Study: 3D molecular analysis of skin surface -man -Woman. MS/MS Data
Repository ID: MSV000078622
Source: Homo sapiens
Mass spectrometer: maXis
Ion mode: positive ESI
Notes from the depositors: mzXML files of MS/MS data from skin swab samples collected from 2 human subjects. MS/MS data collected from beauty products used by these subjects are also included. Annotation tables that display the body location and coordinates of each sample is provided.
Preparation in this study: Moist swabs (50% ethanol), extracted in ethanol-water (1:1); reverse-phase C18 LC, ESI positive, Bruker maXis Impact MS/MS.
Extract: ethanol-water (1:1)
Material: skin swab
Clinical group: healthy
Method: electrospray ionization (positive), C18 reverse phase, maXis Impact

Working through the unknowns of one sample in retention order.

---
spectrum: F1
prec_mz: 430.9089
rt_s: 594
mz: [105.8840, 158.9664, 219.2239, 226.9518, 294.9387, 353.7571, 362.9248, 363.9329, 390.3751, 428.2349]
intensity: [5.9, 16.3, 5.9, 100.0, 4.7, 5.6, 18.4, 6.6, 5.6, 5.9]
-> Reads as inorganic or metal-containing ion. (p = 0.80)

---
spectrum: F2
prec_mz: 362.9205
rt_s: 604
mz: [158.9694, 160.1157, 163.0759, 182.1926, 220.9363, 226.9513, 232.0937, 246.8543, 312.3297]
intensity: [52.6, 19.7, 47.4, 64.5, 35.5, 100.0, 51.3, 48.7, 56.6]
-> Reads as inorganic or metal-containing ion. A better scan would help confirm this. (p = 0.73)

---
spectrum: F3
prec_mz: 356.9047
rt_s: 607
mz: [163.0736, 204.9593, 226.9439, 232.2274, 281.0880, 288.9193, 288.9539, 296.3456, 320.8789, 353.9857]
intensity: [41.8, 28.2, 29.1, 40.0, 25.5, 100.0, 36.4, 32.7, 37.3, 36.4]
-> Reads as inorganic or metal-containing ion. (p = 0.65)

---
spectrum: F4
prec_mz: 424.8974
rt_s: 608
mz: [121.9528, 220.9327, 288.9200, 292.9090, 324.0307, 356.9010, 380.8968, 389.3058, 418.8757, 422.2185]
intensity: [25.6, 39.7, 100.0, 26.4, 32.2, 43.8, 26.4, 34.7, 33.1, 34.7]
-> Reads as inorganic or metal-containing ion. (p = 0.65)
